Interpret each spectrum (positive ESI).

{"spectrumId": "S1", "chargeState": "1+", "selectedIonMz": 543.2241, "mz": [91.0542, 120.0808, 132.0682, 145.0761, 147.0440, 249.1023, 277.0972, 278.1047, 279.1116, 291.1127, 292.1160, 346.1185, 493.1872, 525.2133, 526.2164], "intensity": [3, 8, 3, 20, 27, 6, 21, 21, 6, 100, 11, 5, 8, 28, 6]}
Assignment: Ion formula probably C30H31N4O6+. Confidence 0.81. tR 4.6 min.

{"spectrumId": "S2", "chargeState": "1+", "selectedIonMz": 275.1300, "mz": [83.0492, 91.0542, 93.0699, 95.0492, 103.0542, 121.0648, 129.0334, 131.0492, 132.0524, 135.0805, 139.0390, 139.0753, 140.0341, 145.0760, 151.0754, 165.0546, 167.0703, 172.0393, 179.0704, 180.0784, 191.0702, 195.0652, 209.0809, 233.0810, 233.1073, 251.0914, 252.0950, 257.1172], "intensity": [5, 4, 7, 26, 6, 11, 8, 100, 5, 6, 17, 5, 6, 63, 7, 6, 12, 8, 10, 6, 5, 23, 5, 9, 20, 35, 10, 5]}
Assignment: Fragments with one fitting formula: 145.0760 C9H9N2+, 103.0542 C8H7+, 95.0492 C6H7O+, 93.0699 C7H9+, 83.0492 C5H7O+. tR 4.6 min.

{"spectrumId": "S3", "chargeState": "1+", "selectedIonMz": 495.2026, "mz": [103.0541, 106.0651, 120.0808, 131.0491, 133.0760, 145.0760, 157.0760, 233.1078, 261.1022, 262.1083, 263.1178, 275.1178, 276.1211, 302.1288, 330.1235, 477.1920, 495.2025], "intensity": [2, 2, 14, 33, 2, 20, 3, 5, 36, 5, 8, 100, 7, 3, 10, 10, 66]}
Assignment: Assigned ions: 275.1178 C18H15N2O+, 261.1022 C17H13N2O+, 145.0760 C9H9N2+, 131.0491 C9H7O+. C29H27N4O4+; most likely C29H26N4O4 as [M+H]+. No structure assigned. Class: Carboxylic acids and derivatives. Confidence 0.88. tR 4.5 min.

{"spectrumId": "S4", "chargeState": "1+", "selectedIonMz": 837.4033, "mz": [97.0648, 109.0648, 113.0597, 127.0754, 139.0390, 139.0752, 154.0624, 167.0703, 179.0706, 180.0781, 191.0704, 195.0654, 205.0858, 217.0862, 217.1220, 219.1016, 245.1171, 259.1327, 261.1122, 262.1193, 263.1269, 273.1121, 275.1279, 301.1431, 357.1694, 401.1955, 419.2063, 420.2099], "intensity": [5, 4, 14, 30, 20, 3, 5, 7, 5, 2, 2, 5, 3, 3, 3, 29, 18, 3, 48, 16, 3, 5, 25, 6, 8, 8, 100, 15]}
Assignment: The ion at 419.2063 would be the monomer if this is a proton-bound dimer. Fragments with one fitting formula: 139.0390 C7H7O3+, 127.0754 C7H11O2+, 113.0597 C6H9O2+. tR 4.5 min.

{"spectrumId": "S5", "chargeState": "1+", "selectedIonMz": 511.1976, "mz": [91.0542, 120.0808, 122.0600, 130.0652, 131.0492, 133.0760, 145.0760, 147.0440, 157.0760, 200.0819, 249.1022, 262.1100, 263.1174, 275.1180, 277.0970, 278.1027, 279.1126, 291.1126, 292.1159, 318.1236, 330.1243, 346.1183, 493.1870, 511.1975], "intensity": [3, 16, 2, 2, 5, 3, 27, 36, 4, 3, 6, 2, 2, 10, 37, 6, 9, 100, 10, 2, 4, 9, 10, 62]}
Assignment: Main product ions: 291.1126 C18H15N2O2+, 277.0970 C17H13N2O2+, 275.1180 C18H15N2O+, 147.0440 C9H7O2+, 145.0760 C9H9N2+, 120.0808 C8H10N+. C29H27N4O5+; most likely C29H26N4O5 as [M+H]+. No structure assigned. Confidence 0.89. tR 4.3 min.

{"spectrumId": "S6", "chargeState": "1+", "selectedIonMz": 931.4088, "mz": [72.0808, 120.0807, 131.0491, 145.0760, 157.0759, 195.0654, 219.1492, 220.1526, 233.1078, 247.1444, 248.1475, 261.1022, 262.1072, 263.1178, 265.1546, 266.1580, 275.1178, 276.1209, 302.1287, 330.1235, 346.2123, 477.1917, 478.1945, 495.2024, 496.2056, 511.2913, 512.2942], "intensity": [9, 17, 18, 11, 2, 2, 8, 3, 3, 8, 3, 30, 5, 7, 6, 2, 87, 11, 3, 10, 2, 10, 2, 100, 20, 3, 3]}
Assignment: Fragments with one fitting formula: 145.0760 C9H9N2+, 120.0807 C8H10N+, 72.0808 C4H10N+. tR 4.6 min.

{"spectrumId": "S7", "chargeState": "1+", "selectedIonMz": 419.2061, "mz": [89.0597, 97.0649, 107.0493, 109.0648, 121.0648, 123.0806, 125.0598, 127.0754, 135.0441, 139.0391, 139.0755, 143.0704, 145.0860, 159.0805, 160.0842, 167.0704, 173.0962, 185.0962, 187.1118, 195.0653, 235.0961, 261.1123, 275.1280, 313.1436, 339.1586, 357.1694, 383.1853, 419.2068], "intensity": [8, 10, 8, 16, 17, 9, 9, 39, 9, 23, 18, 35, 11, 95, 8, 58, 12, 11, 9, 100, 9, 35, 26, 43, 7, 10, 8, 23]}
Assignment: C23H31O7+; most likely C23H30O7 as [M+H]+. No structure assigned. Confidence 0.83. tR 4.4 min.
Candidates for C23H30O7 [M+H]+, with the chance of each: COc1cc(=O)oc(C=CC=CC=CC(C)=CC2(C)OC(C)C(C)(O)C2O)c1OC: 0.19; Penicillstressol, COc1cc(=O)oc(C(O)C=CC=CC=C(C)C2OC3(C)C(C)OC2(C)C3O)c1C: 0.09; COc1cc(=O)oc(C=CC=CC=CC(C)(O)C2OC3(C)C(C)OC2(C)C3O)c1C: 0.07; not listed: 0.65

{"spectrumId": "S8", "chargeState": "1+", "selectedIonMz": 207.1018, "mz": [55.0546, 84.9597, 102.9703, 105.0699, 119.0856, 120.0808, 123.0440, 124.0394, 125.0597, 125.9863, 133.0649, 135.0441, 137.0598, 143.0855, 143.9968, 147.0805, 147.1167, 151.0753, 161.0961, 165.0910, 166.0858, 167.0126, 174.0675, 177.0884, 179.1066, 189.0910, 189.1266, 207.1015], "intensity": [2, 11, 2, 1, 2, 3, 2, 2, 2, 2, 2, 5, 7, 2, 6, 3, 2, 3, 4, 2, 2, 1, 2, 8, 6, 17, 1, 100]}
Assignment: Mass differences fit H2O to 189.0910, CO to 179.1066, CH2O2 to 161.0961, C2H4O2 to 147.0805. Fragments with one fitting formula: 147.1167 C11H15+, 143.0855 C11H11+, 125.0597 C7H9O2+, 123.0440 C7H7O2+, 119.0856 C9H11+. tR 4.2 min.

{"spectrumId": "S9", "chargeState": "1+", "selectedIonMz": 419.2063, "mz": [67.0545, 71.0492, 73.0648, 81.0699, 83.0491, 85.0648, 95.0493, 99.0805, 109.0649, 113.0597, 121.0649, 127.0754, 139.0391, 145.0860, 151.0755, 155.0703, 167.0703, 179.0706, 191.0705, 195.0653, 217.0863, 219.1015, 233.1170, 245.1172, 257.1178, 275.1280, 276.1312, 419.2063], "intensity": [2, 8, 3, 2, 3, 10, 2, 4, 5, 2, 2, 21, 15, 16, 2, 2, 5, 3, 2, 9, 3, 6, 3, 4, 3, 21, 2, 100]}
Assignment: [M+H]+ of C23H30O7; a weak lead is 10Z-isocitreoviridinol, COc1cc(=O)oc(C=CC=CC=CC2(C)OC3(C)C(C)OC(C)(C2O)C3O)c1C or something close to it. Confidence 0.50. tR 4.9 min.
Candidates for C23H30O7 [M+H]+, with the chance of each: 10Z-isocitreoviridinol, COc1cc(=O)oc(C=CC=CC=CC2(C)OC3(C)C(C)OC(C)(C2O)C3O)c1C: 0.24; COc1cc(=O)oc(C=CC=CC=CC(C)(O)C2OC3(C)C(C)OC2(C)C3O)c1C: 0.04; not listed: 0.72

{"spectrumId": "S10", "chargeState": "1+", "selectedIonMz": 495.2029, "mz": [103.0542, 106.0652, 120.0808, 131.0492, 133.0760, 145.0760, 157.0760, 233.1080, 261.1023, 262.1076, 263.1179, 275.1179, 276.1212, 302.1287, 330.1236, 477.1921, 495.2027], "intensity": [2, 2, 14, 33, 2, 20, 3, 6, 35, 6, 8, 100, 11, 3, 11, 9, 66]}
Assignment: C29H27N4O4+; most likely C29H26N4O4 as [M+H]+. No structure assigned. Class: Carboxylic acids and derivatives. Confidence 0.88. tR 4.8 min.

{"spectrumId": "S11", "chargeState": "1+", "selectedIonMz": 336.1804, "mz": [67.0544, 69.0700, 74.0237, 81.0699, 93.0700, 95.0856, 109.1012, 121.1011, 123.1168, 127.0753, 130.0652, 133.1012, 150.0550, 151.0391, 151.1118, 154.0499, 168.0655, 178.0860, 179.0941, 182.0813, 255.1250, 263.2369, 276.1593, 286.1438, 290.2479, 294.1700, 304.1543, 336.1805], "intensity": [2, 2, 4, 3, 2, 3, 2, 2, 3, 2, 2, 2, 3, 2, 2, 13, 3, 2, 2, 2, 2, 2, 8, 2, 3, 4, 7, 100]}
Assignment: Main product ions: 304.1543 C17H22NO4+, 294.1700 C16H24NO4+, 276.1593 C16H22NO3+, 168.0655 C8H10NO3+, 154.0499 C7H8NO3+, 74.0237 C2H4NO2+. C18H26NO5+; most likely C18H25NO5 as [M+H]+. No structure assigned. Confidence 0.82. tR 4.9 min.

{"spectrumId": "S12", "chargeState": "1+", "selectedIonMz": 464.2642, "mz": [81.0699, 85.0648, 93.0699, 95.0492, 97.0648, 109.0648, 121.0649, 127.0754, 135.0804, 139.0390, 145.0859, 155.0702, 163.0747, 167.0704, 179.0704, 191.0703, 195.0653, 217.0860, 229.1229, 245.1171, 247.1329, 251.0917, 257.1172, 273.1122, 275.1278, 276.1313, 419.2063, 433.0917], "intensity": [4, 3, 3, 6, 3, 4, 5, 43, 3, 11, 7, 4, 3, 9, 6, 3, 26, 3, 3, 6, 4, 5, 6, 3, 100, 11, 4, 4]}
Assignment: C25H38NO7+; most likely C25H34O7 as [M+NH4]+. No structure assigned. Confidence 0.84. tR 4.9 min.

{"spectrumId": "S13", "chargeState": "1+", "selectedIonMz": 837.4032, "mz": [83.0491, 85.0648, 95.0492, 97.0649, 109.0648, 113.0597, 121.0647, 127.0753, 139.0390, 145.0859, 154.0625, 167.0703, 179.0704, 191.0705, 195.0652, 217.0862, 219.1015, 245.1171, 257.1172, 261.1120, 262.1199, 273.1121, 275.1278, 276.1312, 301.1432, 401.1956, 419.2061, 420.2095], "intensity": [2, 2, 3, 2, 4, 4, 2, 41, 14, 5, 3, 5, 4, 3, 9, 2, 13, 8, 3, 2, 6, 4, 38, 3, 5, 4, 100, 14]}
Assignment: The ion at 419.2061 would be the monomer if this is a proton-bound dimer. Fragments with one fitting formula: 139.0390 C7H7O3+, 127.0753 C7H11O2+. tR 4.9 min.

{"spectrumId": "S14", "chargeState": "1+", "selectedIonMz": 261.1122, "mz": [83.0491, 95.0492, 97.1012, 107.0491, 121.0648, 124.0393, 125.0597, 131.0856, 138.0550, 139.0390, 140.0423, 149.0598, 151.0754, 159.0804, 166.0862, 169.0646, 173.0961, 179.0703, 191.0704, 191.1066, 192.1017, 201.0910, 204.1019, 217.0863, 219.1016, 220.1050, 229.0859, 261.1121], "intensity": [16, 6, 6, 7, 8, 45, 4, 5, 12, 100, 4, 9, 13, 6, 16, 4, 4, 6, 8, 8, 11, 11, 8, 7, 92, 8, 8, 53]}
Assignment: [M+H]+ of C15H16O4; a weak lead is Citreopyrone D, COc1cc(=O)oc(C=CC=CC=CC(C)=O)c1C or something close to it. Class: Pyrans. Confidence 0.52. tR 4.9 min.
Candidates for C15H16O4 [M+H]+, with the chance of each: Citreopyrone D, COc1cc(=O)oc(C=CC=CC=CC(C)=O)c1C: 0.39; not listed: 0.61

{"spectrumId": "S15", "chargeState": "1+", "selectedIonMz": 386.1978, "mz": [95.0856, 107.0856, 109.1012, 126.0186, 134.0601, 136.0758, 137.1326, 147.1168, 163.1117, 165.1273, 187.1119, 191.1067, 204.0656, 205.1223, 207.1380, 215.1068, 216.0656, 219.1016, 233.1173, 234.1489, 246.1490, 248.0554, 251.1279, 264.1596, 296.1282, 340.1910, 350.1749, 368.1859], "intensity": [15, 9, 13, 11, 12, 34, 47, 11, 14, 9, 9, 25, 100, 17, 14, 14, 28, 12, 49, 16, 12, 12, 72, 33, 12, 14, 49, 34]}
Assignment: Peaks explained: 368.1859 C22H26NO4+, 350.1749 C22H24NO3+, 251.1279 C14H19O4+, 233.1173 C14H17O3+, 204.0656 C11H10NO3+, 137.1326 C10H17+. C22H28NO5+; most likely C22H27NO5 as [M+H]+. No structure assigned. Confidence 0.90. tR 4.3 min.
Candidates for C22H27NO5 [M+H]+, with the chance of each: CCC(C)C=C(C)C=C(C)C(O)=C1C(=O)NC(C(O)c2ccc(O)cc2)C1=O: 0.19; not listed: 0.81

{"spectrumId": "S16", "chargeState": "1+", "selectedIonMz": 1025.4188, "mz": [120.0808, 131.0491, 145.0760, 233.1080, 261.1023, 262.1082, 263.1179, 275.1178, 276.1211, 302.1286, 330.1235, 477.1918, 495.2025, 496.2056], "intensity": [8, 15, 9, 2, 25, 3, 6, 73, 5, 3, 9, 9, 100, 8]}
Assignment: Fragments with one fitting formula: 145.0760 C9H9N2+, 120.0808 C8H10N+. tR 4.5 min.

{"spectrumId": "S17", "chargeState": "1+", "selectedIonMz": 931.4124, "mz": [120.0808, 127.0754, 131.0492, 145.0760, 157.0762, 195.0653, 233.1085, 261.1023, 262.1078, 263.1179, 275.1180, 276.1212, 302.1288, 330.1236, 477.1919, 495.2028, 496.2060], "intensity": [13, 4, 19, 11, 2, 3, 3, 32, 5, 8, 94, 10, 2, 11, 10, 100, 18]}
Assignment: Fragments with one fitting formula: 145.0760 C9H9N2+, 120.0808 C8H10N+. tR 4.8 min.

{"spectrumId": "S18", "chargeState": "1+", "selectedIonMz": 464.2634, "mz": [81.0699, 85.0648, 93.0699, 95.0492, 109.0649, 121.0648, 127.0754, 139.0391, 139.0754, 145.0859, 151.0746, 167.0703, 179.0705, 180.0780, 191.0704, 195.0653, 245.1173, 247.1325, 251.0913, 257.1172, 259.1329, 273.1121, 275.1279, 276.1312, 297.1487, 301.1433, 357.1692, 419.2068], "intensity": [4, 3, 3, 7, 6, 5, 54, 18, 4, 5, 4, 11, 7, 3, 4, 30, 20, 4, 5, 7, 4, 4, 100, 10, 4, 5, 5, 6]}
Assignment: Fragment formulas: 275.1279 C16H19O4+, 127.0754 C7H11O2+. C25H38NO7+; most likely C25H34O7 as [M+NH4]+. No structure assigned. Confidence 0.84. tR 4.7 min.

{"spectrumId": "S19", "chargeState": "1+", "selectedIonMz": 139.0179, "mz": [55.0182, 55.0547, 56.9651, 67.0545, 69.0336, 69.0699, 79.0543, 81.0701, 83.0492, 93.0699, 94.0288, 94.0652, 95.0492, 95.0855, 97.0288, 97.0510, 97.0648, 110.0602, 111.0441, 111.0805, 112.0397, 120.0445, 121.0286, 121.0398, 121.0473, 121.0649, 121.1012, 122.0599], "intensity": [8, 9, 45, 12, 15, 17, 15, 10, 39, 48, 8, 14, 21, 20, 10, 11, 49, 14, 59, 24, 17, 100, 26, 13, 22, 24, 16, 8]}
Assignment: Reads as calcium adduct ion (CaC4H7N2O+). A better scan would help confirm this. Confidence 0.77. tR 4.6 min.

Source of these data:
Source given for the study: Alternaria
Mass spectrometer: Q Exactive
Method: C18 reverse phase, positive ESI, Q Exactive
Time: 3 weeks
Material: fungal culture extract
Extract: ethyl acetate
Dataset: Chemical and Genetic Fungal Diversity
Tags: LCMS, ALTERNARIA
